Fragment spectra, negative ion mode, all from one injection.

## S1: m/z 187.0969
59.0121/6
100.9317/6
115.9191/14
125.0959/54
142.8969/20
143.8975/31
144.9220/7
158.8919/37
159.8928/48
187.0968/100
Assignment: Likely inorganic or metal-containing ion. A better scan would help confirm this. Observed at 28.4 min. Collision energy 21.5.

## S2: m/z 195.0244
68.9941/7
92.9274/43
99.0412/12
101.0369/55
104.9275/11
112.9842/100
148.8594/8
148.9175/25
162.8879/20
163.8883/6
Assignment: Likely inorganic or metal-containing ion. The spectrum may be mixed. Observed at 28.4 min. Collision energy 21.5.

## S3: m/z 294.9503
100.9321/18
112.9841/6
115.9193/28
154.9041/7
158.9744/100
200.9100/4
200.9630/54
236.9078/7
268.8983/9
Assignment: Likely inorganic or metal-containing ion. Observed at 28.4 min. Collision energy 21.5.

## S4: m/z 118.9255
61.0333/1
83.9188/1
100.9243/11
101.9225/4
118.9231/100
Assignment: Likely inorganic or metal-containing ion. The spectrum may be mixed. Observed at 28.4 min. Collision energy 21.5.

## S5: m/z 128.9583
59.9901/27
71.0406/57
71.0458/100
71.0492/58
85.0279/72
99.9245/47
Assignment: Likely inorganic or metal-containing ion. A better scan would help confirm this. The spectrum may be mixed. Observed at 28.4 min. Collision energy 21.5.

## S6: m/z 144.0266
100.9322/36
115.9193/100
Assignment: Likely inorganic or metal-containing ion. Observed at 28.4 min. Collision energy 21.5.

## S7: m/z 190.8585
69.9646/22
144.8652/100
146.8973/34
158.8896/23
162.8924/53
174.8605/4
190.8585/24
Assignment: Likely inorganic or metal-containing ion. The spectrum may be mixed. Observed at 28.5 min. Collision energy 21.5.

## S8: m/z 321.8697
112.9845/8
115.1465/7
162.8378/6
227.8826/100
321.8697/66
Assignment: Likely inorganic or metal-containing ion. Observed at 28.4 min. Collision energy 21.5.

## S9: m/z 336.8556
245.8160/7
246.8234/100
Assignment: Likely inorganic or metal-containing ion. Observed at 28.4 min. Collision energy 21.5.

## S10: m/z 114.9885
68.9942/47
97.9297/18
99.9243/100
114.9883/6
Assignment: Likely inorganic or metal-containing ion. A better scan would help confirm this. The spectrum may be mixed. Observed at 28.5 min. Collision energy 21.5.

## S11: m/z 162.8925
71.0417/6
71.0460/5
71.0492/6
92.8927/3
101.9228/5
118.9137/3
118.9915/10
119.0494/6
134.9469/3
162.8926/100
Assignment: Likely inorganic or metal-containing ion. A better scan would help confirm this. Observed at 28.4 min. Collision energy 21.5.

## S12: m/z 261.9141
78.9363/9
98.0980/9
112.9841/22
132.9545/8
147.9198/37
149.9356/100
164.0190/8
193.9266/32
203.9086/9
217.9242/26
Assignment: Likely inorganic or metal-containing ion. Observed at 28.5 min. Collision energy 21.5.

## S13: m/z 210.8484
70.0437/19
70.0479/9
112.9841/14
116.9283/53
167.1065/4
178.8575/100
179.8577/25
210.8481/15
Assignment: Likely inorganic or metal-containing ion. The spectrum may be mixed. Observed at 28.4 min. Collision energy 21.5.

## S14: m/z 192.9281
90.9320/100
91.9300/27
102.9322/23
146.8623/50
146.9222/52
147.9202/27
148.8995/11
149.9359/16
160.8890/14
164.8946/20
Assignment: Likely inorganic or metal-containing ion. Observed at 28.4 min. Collision energy 21.5.

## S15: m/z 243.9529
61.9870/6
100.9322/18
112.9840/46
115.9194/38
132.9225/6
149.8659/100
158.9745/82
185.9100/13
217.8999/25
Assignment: Likely inorganic or metal-containing ion. The spectrum may be mixed. Observed at 28.4 min. Collision energy 21.5.

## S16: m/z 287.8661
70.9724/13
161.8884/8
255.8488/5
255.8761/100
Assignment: Likely inorganic or metal-containing ion. A better scan would help confirm this. Observed at 28.4 min. Collision energy 21.5.

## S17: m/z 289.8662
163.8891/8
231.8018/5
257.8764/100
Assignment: Likely inorganic or metal-containing ion. A better scan would help confirm this. Observed at 28.4 min. Collision energy 21.5.

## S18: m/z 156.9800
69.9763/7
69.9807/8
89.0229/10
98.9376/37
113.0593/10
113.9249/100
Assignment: Likely inorganic or metal-containing ion. Observed at 28.4 min. Collision energy 21.5.

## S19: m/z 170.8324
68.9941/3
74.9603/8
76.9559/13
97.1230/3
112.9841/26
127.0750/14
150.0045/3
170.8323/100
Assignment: Likely inorganic or metal-containing ion. Observed at 28.5 min. Collision energy 21.5.

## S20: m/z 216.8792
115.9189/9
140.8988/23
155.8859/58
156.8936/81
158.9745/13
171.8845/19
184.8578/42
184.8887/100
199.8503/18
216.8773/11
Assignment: Likely inorganic or metal-containing ion. Observed at 28.5 min. Collision energy 21.5.

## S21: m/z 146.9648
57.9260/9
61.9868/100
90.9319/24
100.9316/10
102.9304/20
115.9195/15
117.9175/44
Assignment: Likely inorganic or metal-containing ion. The spectrum may be mixed. Observed at 28.5 min. Collision energy 21.5.

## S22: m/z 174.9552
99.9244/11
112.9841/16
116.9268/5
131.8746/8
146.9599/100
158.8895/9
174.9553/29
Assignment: Likely inorganic or metal-containing ion. A better scan would help confirm this. Observed at 28.5 min. Collision energy 21.5.

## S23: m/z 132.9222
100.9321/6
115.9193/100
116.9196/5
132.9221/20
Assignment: Likely inorganic or metal-containing ion. A better scan would help confirm this. Observed at 28.4 min. Collision energy 21.5.

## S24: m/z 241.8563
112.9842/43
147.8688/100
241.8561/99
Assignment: Likely inorganic or metal-containing ion. A better scan would help confirm this. Observed at 28.4 min. Collision energy 21.5.

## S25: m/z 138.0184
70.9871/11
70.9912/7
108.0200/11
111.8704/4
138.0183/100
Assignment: Likely inorganic or metal-containing ion. A better scan would help confirm this. Observed at 28.4 min. Collision energy 21.5.

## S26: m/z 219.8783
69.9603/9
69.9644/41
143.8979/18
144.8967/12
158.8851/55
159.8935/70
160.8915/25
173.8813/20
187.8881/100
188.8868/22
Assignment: Likely inorganic or metal-containing ion. Observed at 28.4 min. Collision energy 21.5.

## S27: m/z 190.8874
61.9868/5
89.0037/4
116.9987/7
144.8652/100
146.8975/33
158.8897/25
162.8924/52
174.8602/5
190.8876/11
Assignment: Likely inorganic or metal-containing ion. The spectrum may be mixed. Observed at 28.4 min. Collision energy 21.5.

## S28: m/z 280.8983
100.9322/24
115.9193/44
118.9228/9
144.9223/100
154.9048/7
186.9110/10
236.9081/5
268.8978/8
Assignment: Likely inorganic or metal-containing ion. Observed at 28.4 min. Collision energy 21.5.

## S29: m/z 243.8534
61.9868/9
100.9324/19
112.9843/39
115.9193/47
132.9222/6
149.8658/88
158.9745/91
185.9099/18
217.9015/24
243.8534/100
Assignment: Likely inorganic or metal-containing ion. The spectrum may be mixed. Observed at 28.5 min. Collision energy 21.5.

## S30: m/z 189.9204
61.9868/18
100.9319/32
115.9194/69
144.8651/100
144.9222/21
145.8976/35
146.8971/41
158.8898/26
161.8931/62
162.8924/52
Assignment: Likely inorganic or metal-containing ion. Observed at 28.5 min. Collision energy 21.5.

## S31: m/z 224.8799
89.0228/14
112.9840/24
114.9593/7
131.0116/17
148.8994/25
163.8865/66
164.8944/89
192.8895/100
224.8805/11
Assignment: Likely inorganic or metal-containing ion. Observed at 28.5 min. Collision energy 21.5.

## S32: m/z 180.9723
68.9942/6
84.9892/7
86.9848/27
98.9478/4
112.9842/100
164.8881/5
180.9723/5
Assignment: Likely inorganic or metal-containing ion. Observed at 28.5 min. Collision energy 21.5.

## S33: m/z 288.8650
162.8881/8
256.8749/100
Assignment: Likely inorganic or metal-containing ion. Observed at 28.4 min. Collision energy 21.5.

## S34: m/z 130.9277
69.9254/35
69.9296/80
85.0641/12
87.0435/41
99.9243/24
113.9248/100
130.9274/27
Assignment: Likely inorganic or metal-containing ion. The spectrum may be mixed. Observed at 28.5 min. Collision energy 21.5.

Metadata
Species: Solanum lycopersicum
Mass spectrometer: Thermo Q Exactive Plus Orbitrap
Material: roots
Treatment: control (no waterlogging)
Extract: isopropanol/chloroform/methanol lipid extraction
Method: C30 reversed phase, negative mode
Strain: Moneymaker
Sample: chromatography: Reversed phase; Thermo Accucore C30 (150 x 2.1mm,2.6um)
Study: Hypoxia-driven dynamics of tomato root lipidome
